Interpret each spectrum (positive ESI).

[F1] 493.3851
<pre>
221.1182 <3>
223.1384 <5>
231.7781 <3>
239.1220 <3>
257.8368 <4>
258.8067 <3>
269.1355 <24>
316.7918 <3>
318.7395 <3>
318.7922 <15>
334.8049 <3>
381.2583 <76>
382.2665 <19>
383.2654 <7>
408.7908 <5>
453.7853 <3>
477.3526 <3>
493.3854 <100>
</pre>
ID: Best ion formula, uncertain: C28H54NaO5+. This scan alone may not settle the call. RT = 9.5 min

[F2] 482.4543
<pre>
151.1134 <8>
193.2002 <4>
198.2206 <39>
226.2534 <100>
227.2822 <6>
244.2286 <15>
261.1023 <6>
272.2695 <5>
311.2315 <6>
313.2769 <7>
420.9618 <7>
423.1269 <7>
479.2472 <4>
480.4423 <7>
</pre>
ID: C30H60NO3+; most likely C30H59NO3 as [M+H]+. No structure assigned. This scan alone may not settle the call. Estimated probability 0.73. RT = 9.4 min.
Candidates for C30H59NO3 [M+H]+, with the chance of each: CCCCCCCCCCCCCCCC(=O)NC(CCCCCCCCCCCC)C(=O)O (in silico), p=0.13; not listed, p=0.87
Peaks: 244.2286 = C14H30NO2+; 226.2534 = C15H32N+; 198.2206 = C13H28N+

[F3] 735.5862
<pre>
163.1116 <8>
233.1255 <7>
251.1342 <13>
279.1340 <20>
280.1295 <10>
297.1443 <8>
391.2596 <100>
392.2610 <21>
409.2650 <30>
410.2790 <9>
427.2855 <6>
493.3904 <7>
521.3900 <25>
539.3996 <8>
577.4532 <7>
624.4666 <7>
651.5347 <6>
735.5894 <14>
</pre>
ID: Best ion formula, uncertain: C43H79N2O7+. Estimated probability 0.59. RT = 9.8 min.
Peaks: 735.5894 = C43H79N2O7+ precursor; 493.3904 = C30H53O5+; 391.2596 = C22H35N2O4+; 297.1443 = C14H21N2O5+; 279.1340 = C14H19N2O4+; 163.1116 = C11H15O+

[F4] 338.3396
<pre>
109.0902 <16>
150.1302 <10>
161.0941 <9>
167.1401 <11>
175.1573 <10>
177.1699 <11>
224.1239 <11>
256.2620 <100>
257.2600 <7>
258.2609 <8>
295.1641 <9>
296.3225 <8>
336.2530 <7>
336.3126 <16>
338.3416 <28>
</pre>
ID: [M+H]+ of C22H43NO; a weak lead is N-cyclohexylhexadecanamide, CCCCCCCCCCCCCCCC(=O)NC1CCCCC1 or something close to it. This scan alone may not settle the call. Estimated probability 0.65. RT = 9.4 min.
Candidates for C22H43NO [M+H]+, with the chance of each: N-cyclohexylhexadecanamide, CCCCCCCCCCCCCCCC(=O)NC1CCCCC1, p=0.65; not listed, p=0.35
Peaks: 338.3416 = C22H44NO+ precursor; 256.2620 = C16H34NO+ loss of C6H10

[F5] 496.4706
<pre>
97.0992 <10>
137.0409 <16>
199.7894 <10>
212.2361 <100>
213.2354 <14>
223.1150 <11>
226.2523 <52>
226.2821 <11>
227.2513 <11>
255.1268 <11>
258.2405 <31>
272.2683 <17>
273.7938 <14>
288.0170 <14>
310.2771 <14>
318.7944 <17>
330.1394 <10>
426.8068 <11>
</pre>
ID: Best ion formula, uncertain: C31H62NO3+. RT = 9.7 min

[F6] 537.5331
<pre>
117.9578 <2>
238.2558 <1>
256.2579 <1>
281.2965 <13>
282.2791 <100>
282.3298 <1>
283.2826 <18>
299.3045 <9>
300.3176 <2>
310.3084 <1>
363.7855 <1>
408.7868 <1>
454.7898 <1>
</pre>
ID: [M+H]+ of C34H68N2O2; a weak lead is N-[2-(hexadecanoylamino)ethyl]hexadecanamide, CCCCCCCCCCCCCCCC(=O)NCCNC(=O)CCCCCCCCCCCCCCC or something close to it. Likely class: Fatty Acyls. Estimated probability 0.68. RT = 10.5 min.
Candidates for C34H68N2O2 [M+H]+, with the chance of each: N-[2-(hexadecanoylamino)ethyl]hexadecanamide, CCCCCCCCCCCCCCCC(=O)NCCNC(=O)CCCCCCCCCCCCCCC, p=0.68; not listed, p=0.32
Peaks: 299.3045 = C18H39N2O+; 282.2791 = C18H36NO+; 281.2965 = C18H37N2+

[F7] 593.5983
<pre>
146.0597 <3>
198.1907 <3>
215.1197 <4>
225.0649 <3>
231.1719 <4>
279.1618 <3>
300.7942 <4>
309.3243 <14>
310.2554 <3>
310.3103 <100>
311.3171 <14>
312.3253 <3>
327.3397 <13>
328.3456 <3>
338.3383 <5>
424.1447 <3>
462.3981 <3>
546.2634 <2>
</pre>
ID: Likely CCCCCCCCCCCCCCCCCC(=O)NCCNC(=O)CCCCCCCCCCCCCCCCC or a close isomer (C38H76N2O2, [M+H]+). Estimated probability 0.72. RT = 9.6 min.
Candidates for C38H76N2O2 [M+H]+, with the chance of each: CCCCCCCCCCCCCCCCCC(=O)NCCNC(=O)CCCCCCCCCCCCCCCCC, p=0.72; not listed, p=0.28
Peaks: 327.3397 = C20H43N2O+; 310.3103 = C20H40NO+; 309.3243 = C20H41N2+

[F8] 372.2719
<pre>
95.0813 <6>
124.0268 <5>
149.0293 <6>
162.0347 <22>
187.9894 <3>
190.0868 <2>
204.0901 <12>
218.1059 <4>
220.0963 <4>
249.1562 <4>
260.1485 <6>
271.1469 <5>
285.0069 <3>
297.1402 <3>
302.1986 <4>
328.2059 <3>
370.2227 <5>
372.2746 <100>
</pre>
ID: Composition C24H38NS+; not identified further. This scan alone may not settle the call. RT = 9.4 min

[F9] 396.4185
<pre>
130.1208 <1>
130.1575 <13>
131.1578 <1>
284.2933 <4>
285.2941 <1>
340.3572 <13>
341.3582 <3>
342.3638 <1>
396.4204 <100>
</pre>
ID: Best ion formula, uncertain: C26H54NO+. This scan alone may not settle the call. Estimated probability 0.85. RT = 9.8 min.
Candidates for C26H53NO [M+H]+, with the chance of each: N,N-dibutyloctadecanamide, CCCCCCCCCCCCCCCCCC(=O)N(CCCC)CCCC, p=0.30; N,N-bis(2-methylpropyl)octadecanamide, CCCCCCCCCCCCCCCCCC(=O)N(CC(C)C)CC(C)C, p=0.05; not listed, p=0.65
Peaks: 396.4204 = C26H54NO+ precursor; 340.3572 = C22H46NO+ loss of C4H8; 284.2933 = C18H38NO+

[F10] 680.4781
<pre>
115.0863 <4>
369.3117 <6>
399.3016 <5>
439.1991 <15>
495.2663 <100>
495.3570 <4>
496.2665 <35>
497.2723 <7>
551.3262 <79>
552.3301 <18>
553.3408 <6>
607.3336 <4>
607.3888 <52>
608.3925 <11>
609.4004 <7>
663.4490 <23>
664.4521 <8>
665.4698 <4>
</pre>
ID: Likely Tris(2,4-di-tert-butylphenyl)phosphate, CC(C)(C)c1ccc(OP(=O)(Oc2ccc(C(C)(C)C)cc2C(C)(C)C)Oc2ccc(C(C)(C)C)cc2C(C)(C)C)c(C(C)(C)C)c1 (C42H63O4P, [M+NH4]+). Likely class: Organic phosphoric acids and derivatives. Estimated probability 0.79. RT = 10.3 min.
Candidates for C42H63O4P [M+NH4]+, with the chance of each: Tris(2,4-di-tert-butylphenyl)phosphate, CC(C)(C)c1ccc(OP(=O)(Oc2ccc(C(C)(C)C)cc2C(C)(C)C)Oc2ccc(C(C)(C)C)cc2C(C)(C)C)c(C(C)(C)C)c1, p=0.79; not listed, p=0.21
Peaks: 663.4490 = C42H64O4P+ loss of NH3; 607.3888 = C38H56O4P+ loss of C4H11N; 553.3408 = C34H50O4P+; 551.3262 = C34H48O4P+; 495.3570 = C29H52O4P+; 495.2663 = C30H40O4P+; 399.3016 = C23H44O3P+

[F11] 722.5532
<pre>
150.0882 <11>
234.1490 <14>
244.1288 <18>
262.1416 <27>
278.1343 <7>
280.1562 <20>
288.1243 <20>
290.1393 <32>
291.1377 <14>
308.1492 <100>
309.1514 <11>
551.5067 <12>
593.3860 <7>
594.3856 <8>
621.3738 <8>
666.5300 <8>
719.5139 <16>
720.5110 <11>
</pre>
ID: Ranked ion formulas (unconfirmed): C42H76NO8+ 0.33. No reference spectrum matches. RT = 9.4 min

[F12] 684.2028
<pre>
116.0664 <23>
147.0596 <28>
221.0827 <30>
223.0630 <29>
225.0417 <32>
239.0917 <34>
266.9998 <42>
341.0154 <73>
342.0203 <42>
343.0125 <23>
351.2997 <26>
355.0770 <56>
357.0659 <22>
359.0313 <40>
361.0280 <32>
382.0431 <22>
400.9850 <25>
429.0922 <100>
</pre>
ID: Reads as siloxane background ion. This scan alone may not settle the call. Estimated probability 0.93. RT = 10.8 min

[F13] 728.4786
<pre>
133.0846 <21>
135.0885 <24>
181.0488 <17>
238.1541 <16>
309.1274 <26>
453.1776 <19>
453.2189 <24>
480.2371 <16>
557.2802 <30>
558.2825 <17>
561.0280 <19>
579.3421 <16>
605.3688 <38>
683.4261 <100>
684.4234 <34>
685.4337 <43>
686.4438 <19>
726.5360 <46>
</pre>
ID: Neutral losses: C2H7N to 683.4261. No formula scored well. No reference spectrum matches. RT = 10.2 min

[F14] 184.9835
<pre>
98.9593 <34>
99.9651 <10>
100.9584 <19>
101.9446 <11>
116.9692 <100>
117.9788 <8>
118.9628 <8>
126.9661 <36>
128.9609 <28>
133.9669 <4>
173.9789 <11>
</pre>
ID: Reads as inorganic or metal-containing ion. Estimated probability 0.80. RT = 10.9 min

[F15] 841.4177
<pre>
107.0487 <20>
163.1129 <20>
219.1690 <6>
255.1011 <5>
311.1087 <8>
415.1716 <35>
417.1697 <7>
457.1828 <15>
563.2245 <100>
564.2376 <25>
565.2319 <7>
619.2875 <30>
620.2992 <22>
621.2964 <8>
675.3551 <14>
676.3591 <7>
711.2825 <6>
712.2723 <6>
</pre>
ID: Tentatively CC(C)(C)c1cc(CCC(=O)OCC(COC(=O)CCc2ccc(O)cc2)(COC(=O)CCc2ccc(O)cc2)COC(=O)CCc2ccc(O)cc2)cc(C(C)(C)C)c1O (C49H60O12, [M+H]+). Likely class: Carboxylic acids and derivatives. Estimated probability 0.61. RT = 9.8 min.
Candidates for C49H60O12 [M+H]+, with the chance of each: CC(C)(C)c1cc(CCC(=O)OCC(COC(=O)CCc2ccc(O)cc2)(COC(=O)CCc2ccc(O)cc2)COC(=O)CCc2ccc(O)cc2)cc(C(C)(C)C)c1O, p=0.61; not listed, p=0.39
Peaks: 711.2825 = C41H43O11+; 675.3551 = C40H51O9+; 620.2992 = C36H44O9+•; 619.2875 = C36H43O9+; 564.2376 = C32H36O9+•; 563.2245 = C32H35O9+; 417.1697 = C26H25O5+; 415.1716 = C30H23O2+; 311.1087 = C22H15O2+; 255.1011 = C16H15O3+; 163.1129 = C11H15O+; 107.0487 = C7H7O+

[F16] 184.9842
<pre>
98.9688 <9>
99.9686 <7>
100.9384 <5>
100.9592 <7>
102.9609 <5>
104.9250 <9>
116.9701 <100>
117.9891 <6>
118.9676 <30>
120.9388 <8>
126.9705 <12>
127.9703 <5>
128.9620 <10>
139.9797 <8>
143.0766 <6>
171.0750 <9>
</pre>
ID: Reads as inorganic or metal-containing ion. Estimated probability 0.80. RT = 11.2 min

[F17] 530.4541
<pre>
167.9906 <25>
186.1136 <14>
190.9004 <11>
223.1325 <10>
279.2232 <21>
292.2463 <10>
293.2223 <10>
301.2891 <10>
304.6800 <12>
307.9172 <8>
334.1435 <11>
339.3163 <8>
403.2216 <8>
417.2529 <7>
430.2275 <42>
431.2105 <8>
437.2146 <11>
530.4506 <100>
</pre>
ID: Best ion formula, uncertain: C32H61NNaO3+. Another ion of the same compound would help confirm this. RT = 9.5 min

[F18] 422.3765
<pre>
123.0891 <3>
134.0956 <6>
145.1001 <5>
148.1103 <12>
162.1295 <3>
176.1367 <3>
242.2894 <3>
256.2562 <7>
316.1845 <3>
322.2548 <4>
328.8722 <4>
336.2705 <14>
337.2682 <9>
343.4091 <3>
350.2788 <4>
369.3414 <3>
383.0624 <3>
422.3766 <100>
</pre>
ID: Best ion formula, uncertain: C30H48N+. RT = 9.6 min

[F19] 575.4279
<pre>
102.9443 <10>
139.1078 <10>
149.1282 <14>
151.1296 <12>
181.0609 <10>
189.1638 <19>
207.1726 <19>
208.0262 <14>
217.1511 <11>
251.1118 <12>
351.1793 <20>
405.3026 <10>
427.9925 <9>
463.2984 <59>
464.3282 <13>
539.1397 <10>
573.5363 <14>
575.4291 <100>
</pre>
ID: Best ion formula, uncertain: C33H60NaO6+. RT = 9.7 min

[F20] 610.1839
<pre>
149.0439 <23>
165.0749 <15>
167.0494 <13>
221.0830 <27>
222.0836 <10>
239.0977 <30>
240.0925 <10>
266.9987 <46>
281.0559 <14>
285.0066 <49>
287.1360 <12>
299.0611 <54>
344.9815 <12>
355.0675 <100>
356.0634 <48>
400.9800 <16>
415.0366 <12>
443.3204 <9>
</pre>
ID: Reads as siloxane background ion. This scan alone may not settle the call. Estimated probability 0.93. RT = 10.2 min

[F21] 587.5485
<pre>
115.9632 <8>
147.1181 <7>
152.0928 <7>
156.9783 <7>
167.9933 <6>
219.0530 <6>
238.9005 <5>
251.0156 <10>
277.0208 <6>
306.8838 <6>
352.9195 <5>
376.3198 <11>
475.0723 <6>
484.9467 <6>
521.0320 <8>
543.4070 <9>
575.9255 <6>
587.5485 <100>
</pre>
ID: Best ion formula, uncertain: C36H72N2NaO2+. Another ion of the same compound would help confirm this. RT = 11.4 min

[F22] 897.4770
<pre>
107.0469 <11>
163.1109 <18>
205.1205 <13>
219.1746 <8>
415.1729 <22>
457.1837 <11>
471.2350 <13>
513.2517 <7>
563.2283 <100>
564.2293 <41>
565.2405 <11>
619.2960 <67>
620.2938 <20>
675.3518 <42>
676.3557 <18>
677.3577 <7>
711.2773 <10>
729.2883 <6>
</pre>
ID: Best ion formula, uncertain: C53H69O12+. Estimated probability 0.57. RT = 9.8 min.
Candidates for C53H68O12 [M+H]+, with the chance of each: CC(C)(C)c1cc(CCC(=O)OCC(COC(=O)CCc2ccc(O)cc2)(COC(=O)CCc2ccc(O)cc2)COC(=O)CCc2cc(C(C)(C)C)c(O)c(C(C)(C)C)c2)ccc1O (in silico), p=0.14; not listed, p=0.86
Peaks: 729.2883 = C41H45O12+; 711.2773 = C41H43O11+; 675.3518 = C40H51O9+; 620.2938 = C36H44O9+•; 565.2405 = C32H37O9+; 563.2283 = C32H35O9+; 513.2517 = C29H37O8+; 219.1746 = C15H23O+; 163.1109 = C11H15O+

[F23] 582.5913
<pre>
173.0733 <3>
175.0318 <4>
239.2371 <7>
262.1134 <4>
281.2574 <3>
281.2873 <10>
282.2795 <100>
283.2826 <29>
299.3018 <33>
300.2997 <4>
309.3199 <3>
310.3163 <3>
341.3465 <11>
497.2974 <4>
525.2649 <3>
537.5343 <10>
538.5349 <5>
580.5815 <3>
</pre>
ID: Best ion formula, uncertain: C36H76N3O2+. This scan alone may not settle the call. Estimated probability 0.69. RT = 10.4 min.
Candidates for C36H72N2O2 [M+NH4]+, with the chance of each: N-[2-(hexadecanoylamino)ethyl]octadecanamide, CCCCCCCCCCCCCCCCCC(=O)NCCNC(=O)CCCCCCCCCCCCCCC, p=0.30; not listed, p=0.70
Peaks: 538.5349 = C33H68N3O2+ loss of C3H8; 537.5343 = C34H69N2O2+ loss of C2H7N; 300.2997 = C17H38N3O+; 282.2795 = C18H36NO+; 239.2371 = C16H31O+

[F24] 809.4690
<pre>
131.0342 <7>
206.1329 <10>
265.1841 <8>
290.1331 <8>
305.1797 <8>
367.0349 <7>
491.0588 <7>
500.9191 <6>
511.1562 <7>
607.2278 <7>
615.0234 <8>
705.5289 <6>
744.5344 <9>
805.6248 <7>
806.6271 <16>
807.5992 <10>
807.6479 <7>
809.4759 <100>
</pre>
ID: Best ion formula, uncertain: C42H75KO10P+. Another ion of the same compound would help confirm this. RT = 10.8 min

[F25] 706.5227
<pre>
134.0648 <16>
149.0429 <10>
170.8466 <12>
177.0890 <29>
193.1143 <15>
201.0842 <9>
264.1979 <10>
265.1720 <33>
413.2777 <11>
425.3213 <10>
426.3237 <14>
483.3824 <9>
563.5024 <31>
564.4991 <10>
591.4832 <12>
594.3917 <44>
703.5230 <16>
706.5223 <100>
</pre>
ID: No formula scored well. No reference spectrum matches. RT = 9.7 min

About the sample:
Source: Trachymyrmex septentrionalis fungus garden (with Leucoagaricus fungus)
Acquired on: maXis
Study design: Fungus gardens of the ant Trachymyrmex septentrionalis were collected from colonies at several sites and extracted with dichloromethane-methanol. The study is a survey of fungus garden chemistry by LC-MS/MS, with solvent blanks and standard mixes as controls.
Extract: dichloromethane-methanol 2:1
Health: healthy
Setting: North Carolina (colony collection site)
Method: UPLC C18 reversed phase, maXis Q-TOF, ESI positive
Material: fungus garden
Latitude and longitude as deposited: 34.92 N, 79.35 W
Study: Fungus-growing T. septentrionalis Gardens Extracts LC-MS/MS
Keywords: Trachymyrmex septentrionalis
